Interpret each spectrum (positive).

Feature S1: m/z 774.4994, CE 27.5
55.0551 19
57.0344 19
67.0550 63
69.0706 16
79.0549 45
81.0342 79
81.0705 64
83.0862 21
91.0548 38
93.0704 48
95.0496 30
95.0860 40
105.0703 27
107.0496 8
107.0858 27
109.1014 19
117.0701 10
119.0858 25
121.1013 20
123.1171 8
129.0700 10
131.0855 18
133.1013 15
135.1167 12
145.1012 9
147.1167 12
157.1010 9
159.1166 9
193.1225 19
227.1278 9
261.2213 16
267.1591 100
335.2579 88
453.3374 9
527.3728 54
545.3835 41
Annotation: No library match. Formula: undetermined. Small ions: 93.0704 C7H9+, 81.0705 C6H9+, 81.0342 C5H5O+.

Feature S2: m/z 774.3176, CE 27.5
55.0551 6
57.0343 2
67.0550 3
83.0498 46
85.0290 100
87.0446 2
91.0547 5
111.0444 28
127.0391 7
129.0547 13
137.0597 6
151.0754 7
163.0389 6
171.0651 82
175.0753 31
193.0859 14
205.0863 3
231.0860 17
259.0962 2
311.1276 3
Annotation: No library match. Formula: undetermined. Small ions: 111.0444 C6H7O2+, 85.0290 C4H5O2+, 83.0498 C5H7O+.

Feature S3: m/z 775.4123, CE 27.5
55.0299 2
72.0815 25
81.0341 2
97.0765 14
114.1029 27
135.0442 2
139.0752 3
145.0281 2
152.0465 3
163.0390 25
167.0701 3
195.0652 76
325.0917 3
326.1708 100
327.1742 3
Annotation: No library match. Formula: undetermined. Small ions: 114.1029 C5H12N3+, 97.0765 C5H9N2+.

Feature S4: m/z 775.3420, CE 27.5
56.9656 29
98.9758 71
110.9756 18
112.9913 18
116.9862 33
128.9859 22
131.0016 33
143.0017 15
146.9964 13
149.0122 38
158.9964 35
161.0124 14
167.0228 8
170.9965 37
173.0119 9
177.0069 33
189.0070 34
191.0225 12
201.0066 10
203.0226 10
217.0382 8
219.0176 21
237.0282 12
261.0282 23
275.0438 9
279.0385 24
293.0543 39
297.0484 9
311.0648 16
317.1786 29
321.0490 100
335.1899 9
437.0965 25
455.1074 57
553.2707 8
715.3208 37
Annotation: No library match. Formula: undetermined. Neutral losses: C2H4O2 to 715.3208.

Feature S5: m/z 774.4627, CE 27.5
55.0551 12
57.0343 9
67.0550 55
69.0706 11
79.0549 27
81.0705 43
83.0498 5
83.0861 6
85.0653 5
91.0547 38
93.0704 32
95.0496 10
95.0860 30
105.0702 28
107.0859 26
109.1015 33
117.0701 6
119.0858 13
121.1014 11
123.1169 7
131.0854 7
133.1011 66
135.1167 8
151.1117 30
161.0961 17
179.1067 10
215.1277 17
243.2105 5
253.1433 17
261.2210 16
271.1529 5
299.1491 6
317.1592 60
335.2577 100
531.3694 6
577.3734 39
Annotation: Fragment formulas: 335.2577 C21H35O3+, 133.1011 C10H13+. Likely formula C39H64O14 ([M+NH4]+, ion C39H68NO14+).

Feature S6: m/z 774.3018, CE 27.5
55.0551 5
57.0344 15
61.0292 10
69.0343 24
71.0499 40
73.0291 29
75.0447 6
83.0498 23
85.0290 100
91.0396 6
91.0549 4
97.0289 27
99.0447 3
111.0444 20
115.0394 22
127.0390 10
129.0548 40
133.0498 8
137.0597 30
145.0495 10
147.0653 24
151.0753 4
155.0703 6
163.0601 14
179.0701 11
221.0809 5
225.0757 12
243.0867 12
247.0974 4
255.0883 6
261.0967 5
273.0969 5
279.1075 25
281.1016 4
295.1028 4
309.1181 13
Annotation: Fragments: 137.0597 C8H9O2+, 129.0548 C6H9O3+, 97.0289 C5H5O2+, 85.0290 C4H5O2+, 73.0291 C3H5O2+, 71.0499 C4H7O+. Likely formula C31H48O21 ([M+NH4]+, ion C31H52NO21+). Likely class: Organooxygen compounds.

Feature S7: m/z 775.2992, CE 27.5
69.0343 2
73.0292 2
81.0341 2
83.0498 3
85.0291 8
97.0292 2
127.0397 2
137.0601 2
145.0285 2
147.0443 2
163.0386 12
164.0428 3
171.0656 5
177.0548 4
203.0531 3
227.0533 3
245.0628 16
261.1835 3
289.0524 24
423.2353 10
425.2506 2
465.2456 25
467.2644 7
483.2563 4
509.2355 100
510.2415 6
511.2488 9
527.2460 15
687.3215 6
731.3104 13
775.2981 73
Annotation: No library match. Formula: undetermined. Neutral losses: CO2 to 731.3104. Small ions: 85.0291 C4H5O2+.

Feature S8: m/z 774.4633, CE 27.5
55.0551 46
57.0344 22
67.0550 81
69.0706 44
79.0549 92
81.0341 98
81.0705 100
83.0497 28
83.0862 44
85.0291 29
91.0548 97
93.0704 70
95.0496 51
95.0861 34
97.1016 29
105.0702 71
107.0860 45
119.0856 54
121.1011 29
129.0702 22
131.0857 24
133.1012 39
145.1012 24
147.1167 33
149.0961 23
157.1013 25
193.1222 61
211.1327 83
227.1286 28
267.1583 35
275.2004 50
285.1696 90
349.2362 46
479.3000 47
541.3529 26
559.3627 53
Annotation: Fragment formulas: 81.0705 C6H9+, 81.0341 C5H5O+. Likely formula C39H64O14 ([M+NH4]+, ion C39H68NO14+).

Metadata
Species named by the depositors: Leonurus japonicus
Mass spectrometer: Q Exactive
Project: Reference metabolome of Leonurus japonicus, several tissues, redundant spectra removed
